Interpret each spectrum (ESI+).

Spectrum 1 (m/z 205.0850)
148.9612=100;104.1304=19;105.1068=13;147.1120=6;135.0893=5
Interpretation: Ion formula probably C12H13O3+. This scan alone may not settle the call. Some main peaks are unassigned, so the spectrum may be mixed. Retention time: 27.4 min.

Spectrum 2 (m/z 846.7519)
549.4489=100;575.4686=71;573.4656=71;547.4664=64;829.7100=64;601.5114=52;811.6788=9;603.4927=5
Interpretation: Ion formula probably C53H100NO6+. Retention time: 27.2 min.

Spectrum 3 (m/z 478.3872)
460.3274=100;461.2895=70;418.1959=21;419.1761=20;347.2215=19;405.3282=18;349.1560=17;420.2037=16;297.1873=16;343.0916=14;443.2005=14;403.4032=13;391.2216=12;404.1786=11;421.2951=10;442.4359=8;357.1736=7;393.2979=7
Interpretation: Ion formula probably C29H52NO4+. Some main peaks are unassigned, so the spectrum may be mixed. Retention time: 27.9 min.

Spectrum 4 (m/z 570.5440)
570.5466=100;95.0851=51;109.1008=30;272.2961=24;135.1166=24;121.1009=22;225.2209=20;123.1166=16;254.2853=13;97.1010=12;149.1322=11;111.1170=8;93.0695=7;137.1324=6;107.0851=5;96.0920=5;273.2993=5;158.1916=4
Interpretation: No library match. Formula: undetermined. Low-mass fragments fit 149.1322 C11H17+, 137.1324 C10H17+, 135.1166 C10H15+, 123.1166 C9H15+, 121.1009 C9H13+, 111.1170 C8H15+, 109.1008 C8H13+, 107.0851 C8H11+, 97.1010 C7H13+, 95.0851 C7H11+, 93.0695 C7H9+. Retention time: 27.7 min.

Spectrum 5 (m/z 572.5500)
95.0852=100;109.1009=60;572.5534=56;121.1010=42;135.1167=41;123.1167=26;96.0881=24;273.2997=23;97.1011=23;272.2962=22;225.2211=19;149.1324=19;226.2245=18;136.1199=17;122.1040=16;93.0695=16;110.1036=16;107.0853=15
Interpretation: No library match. Formula: undetermined. Low-mass fragments fit 149.1324 C11H17+, 135.1167 C10H15+, 123.1167 C9H15+, 121.1010 C9H13+, 109.1009 C8H13+, 107.0853 C8H11+, 97.1011 C7H13+, 95.0852 C7H11+, 93.0695 C7H9+. Retention time: 27.6 min.

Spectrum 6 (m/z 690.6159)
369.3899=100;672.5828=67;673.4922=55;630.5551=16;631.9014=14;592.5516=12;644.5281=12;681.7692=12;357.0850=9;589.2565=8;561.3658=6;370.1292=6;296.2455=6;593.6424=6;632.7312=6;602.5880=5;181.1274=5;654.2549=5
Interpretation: Ion formula probably C47H80NO2+. Some main peaks are unassigned, so the spectrum may be mixed. Retention time: 28.1 min.

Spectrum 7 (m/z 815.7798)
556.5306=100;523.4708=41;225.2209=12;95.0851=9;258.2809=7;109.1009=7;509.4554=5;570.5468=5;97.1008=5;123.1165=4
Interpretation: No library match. Formula: undetermined. Low-mass fragments fit 109.1009 C8H13+, 95.0851 C7H11+. Retention time: 27.4 min.

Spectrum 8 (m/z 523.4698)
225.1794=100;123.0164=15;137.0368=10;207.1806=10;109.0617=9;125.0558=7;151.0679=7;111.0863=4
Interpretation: The ion is C33H63O4+. This scan alone may not settle the call. Some main peaks are unassigned, so the spectrum may be mixed. Retention time: 27.6 min.

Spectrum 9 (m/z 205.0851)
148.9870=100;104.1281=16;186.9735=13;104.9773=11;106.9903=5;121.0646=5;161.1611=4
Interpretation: The ion is C12H13O3+. This scan alone may not settle the call. Some main peaks are unassigned, so the spectrum may be mixed. Retention time: 26.9 min.

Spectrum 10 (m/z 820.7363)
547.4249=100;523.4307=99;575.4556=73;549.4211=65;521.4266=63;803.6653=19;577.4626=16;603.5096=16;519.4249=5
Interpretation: Ion formula probably C51H98NO6+. Some main peaks are unassigned, so the spectrum may be mixed. Retention time: 27.2 min.

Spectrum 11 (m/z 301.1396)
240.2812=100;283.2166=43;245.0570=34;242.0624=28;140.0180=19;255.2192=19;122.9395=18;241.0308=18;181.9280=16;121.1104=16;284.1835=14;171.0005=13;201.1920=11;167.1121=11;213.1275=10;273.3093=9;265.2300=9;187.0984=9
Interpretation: The ion is C16H22NaO4+. This scan alone may not settle the call. Retention time: 27.3 min.

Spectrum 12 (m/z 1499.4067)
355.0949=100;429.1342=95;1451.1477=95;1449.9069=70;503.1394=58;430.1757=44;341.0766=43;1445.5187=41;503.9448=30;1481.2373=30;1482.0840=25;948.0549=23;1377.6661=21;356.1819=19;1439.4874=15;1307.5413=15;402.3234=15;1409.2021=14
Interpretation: Reads as siloxane background ion. This scan alone may not settle the call. Confidence 0.93. Retention time: 26.9 min.

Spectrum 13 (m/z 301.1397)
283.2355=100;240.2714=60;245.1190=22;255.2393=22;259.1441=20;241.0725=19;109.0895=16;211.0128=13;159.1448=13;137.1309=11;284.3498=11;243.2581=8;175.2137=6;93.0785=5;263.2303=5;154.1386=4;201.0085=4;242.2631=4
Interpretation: Ion formula probably C16H22NaO4+. This scan alone may not settle the call. Retention time: 27.7 min.

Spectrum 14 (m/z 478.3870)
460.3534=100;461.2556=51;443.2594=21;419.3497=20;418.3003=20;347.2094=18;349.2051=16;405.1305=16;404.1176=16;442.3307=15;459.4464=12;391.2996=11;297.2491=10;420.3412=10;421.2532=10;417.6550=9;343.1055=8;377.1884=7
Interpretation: Ion formula probably C29H52NO4+. Some main peaks are unassigned, so the spectrum may be mixed. Retention time: 27.3 min.

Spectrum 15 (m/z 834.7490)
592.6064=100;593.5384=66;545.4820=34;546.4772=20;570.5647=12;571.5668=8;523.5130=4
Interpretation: Ion formula probably C52H100NO6+. This scan alone may not settle the call. Retention time: 27.7 min.

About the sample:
Acquired on: LTQ Velos ETD
Run type: pooled QC
Method: LC-MS/MS lipidomics, positive mode
Study: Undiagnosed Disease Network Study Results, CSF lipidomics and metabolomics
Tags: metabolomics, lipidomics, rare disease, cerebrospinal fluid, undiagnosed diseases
